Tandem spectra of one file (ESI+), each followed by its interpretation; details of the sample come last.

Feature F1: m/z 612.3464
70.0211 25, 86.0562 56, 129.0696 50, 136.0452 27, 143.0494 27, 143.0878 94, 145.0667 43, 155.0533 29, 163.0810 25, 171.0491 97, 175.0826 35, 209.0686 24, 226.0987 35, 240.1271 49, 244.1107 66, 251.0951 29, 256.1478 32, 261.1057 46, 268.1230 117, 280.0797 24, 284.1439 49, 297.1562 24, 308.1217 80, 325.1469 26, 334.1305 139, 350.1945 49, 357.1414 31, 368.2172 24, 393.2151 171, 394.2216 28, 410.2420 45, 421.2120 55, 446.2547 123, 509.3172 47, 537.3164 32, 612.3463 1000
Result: Fragments with one fitting formula: 129.0696 C10H9+. No formula scored well. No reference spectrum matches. Retention time: 149 s.

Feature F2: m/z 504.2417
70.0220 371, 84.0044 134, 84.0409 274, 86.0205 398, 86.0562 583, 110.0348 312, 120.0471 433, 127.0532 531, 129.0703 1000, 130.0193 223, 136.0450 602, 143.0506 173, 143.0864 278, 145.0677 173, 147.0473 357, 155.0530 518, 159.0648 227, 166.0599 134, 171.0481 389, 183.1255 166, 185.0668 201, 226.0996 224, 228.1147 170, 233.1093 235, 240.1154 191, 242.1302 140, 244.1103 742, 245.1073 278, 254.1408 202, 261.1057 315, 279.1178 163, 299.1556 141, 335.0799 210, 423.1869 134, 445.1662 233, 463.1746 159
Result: Precursor loses C3H9N to 445.1662. Fragments with one fitting formula: 129.0703 C10H9+, 110.0348 C4H4N3O+. No formula scored well. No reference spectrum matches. Retention time: 150 s.

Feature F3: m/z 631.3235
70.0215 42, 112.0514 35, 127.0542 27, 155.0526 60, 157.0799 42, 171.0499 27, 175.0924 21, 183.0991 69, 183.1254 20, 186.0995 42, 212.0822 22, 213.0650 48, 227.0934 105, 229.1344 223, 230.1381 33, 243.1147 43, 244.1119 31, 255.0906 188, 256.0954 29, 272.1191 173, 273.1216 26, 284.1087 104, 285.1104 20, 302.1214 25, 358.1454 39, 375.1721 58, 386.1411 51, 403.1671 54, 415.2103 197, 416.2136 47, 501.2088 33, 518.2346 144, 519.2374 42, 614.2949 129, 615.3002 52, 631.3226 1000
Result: Precursor loses NH3 to 614.2949. Fragments with one fitting formula: 127.0542 C10H7+. No formula scored well. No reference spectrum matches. Retention time: 155 s.

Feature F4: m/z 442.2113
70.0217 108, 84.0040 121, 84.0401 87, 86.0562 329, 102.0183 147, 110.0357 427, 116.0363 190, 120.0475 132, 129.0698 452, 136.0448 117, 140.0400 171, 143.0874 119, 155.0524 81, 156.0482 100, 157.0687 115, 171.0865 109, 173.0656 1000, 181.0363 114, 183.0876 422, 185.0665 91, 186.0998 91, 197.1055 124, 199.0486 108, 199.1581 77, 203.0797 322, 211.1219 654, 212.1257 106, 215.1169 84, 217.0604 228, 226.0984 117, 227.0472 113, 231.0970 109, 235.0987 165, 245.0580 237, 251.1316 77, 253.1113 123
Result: Fragments with one fitting formula: 129.0698 C10H9+, 102.0183 C3H4NO3+. No formula scored well. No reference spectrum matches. Retention time: 158 s.

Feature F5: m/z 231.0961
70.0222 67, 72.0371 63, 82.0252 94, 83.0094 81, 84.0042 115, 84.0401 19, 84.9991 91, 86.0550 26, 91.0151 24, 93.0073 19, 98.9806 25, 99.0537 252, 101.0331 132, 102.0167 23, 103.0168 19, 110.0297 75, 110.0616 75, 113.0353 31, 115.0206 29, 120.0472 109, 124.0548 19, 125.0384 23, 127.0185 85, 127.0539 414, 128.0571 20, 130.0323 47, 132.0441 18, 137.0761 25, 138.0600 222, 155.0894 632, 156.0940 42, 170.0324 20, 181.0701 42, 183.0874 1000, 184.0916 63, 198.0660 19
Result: Precursor loses C5H8O4 to 99.0537. Fragments with one fitting formula: 127.0539 C10H7+. No formula scored well. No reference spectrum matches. Retention time: 159 s.

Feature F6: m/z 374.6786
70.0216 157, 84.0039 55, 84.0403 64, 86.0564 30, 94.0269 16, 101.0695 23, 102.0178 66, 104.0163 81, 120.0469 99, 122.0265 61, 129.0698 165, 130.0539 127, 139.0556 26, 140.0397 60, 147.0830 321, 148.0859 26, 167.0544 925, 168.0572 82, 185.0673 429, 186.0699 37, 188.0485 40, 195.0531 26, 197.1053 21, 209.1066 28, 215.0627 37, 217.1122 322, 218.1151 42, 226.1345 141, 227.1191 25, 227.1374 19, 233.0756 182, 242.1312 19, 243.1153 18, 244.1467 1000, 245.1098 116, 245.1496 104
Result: Fragments with one fitting formula: 129.0698 C10H9+, 102.0178 C3H4NO3+. No formula scored well. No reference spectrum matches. Retention time: 163 s.

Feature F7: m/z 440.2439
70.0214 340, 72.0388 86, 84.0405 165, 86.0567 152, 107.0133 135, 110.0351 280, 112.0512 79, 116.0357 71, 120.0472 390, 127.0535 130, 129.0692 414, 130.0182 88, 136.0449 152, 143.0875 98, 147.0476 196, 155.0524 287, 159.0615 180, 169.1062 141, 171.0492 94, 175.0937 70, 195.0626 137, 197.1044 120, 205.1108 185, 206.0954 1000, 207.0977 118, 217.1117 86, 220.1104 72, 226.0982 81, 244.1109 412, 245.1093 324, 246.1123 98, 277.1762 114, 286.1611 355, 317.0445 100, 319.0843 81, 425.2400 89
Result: Fragments with one fitting formula: 129.0692 C10H9+, 127.0535 C10H7+. No formula scored well. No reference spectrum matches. Retention time: 166 s.

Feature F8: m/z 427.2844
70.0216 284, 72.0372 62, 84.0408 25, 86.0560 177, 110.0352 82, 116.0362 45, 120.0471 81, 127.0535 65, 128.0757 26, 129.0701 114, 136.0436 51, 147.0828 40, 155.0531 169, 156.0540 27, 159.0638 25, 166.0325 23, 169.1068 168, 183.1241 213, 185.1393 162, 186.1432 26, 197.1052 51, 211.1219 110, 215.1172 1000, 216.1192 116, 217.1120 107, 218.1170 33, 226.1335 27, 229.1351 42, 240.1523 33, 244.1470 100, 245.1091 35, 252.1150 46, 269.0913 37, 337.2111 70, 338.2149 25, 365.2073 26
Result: Fragments with one fitting formula: 129.0701 C10H9+, 127.0535 C10H7+. No formula scored well. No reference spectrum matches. Retention time: 167 s.

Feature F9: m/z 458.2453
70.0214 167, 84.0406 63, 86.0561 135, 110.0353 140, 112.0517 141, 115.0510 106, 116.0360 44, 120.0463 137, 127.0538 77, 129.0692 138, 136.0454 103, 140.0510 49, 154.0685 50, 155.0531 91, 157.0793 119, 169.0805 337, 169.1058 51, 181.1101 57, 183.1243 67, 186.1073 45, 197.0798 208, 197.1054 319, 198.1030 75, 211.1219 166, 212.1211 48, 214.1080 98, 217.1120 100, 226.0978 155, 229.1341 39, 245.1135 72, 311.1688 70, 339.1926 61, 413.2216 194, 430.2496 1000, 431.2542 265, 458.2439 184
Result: Precursor loses CO to 430.2496, CH3NO to 413.2216. Fragments with one fitting formula: 129.0692 C10H9+, 127.0538 C10H7+. No formula scored well. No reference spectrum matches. Retention time: 181 s.

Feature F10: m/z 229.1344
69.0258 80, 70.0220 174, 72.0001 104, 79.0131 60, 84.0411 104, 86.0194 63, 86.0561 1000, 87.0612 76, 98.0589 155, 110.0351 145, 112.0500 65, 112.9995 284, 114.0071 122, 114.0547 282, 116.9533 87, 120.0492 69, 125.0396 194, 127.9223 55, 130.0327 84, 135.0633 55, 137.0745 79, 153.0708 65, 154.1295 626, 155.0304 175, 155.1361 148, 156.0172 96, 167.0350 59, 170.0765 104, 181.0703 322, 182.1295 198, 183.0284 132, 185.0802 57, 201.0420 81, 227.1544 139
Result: No formula scored well. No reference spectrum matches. Retention time: 184 s.

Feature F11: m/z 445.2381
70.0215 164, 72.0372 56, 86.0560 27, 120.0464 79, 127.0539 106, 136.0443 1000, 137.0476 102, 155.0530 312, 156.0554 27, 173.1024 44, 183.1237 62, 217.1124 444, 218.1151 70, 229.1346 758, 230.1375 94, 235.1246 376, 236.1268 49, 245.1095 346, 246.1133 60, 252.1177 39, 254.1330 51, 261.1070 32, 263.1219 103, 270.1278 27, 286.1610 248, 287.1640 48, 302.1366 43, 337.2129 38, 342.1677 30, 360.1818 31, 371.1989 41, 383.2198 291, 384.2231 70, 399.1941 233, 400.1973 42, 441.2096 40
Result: Probably not a sample metabolite as such: magnesium adduct ion, MgC17H38N2O8Na+. Retention time: 203 s.

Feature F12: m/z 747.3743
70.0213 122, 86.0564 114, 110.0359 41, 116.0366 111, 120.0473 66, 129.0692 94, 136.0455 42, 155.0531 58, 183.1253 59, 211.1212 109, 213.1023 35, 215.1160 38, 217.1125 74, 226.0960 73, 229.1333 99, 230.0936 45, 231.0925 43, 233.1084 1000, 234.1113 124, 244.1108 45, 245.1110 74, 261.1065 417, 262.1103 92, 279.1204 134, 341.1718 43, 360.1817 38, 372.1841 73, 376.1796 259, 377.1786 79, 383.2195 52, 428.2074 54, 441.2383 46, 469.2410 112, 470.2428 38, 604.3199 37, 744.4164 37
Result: Fragments with one fitting formula: 129.0692 C10H9+. Ranked ion formulas (unconfirmed): C35H59N2O13S+ 0.08. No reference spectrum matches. Retention time: 209 s.

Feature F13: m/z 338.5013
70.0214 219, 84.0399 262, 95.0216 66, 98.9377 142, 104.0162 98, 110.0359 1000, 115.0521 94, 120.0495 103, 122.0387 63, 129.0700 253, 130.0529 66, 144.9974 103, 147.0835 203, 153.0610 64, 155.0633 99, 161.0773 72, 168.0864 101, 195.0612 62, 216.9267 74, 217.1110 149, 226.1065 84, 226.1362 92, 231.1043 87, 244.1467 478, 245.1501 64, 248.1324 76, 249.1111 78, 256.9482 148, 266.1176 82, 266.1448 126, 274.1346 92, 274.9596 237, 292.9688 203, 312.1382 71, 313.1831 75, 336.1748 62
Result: Fragments with one fitting formula: 129.0700 C10H9+. No formula scored well. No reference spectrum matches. Retention time: 229 s.

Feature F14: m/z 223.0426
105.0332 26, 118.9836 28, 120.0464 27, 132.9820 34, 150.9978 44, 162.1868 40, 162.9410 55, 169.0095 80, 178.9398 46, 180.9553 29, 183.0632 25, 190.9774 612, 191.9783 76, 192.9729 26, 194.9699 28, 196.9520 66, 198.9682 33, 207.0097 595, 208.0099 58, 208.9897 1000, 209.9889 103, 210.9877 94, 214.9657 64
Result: Reads as inorganic or metal-containing ion. This scan alone may not settle the call. Retention time: 240 s.

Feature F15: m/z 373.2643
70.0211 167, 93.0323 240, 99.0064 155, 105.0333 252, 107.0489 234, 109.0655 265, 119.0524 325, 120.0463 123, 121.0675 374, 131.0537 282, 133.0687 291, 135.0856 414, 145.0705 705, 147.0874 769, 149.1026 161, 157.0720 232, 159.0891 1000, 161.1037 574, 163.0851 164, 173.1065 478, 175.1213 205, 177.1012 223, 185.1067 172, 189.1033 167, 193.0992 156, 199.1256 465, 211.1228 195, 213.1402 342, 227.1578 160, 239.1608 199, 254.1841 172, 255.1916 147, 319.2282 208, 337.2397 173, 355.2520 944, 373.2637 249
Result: Precursor loses H2O to 355.2520. Fragments with one fitting formula: 173.1065 C11H13N2+, 109.0655 C7H9O+. No formula scored well. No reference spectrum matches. Retention time: 243 s.

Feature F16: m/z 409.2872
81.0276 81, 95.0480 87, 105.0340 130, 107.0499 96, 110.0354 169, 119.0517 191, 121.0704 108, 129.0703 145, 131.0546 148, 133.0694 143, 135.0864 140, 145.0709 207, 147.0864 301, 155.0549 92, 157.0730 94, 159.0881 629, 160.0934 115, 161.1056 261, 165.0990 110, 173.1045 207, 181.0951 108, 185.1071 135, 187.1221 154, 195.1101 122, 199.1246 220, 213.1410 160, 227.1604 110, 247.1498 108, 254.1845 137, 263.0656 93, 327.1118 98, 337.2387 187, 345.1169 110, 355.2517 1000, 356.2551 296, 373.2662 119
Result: Precursor loses 2 H2O to 373.2662. Fragments with one fitting formula: 129.0703 C10H9+, 107.0499 C7H7O+. No formula scored well. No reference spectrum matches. Retention time: 245 s.

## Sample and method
Organism or sample type: Paenibacillus
Mass spectrometer: impact HD
Study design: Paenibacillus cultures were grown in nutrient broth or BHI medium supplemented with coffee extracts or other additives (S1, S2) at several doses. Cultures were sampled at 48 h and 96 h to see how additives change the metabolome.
This injection: medium: BHI; time: 96 h; material: bacterial culture extract
Data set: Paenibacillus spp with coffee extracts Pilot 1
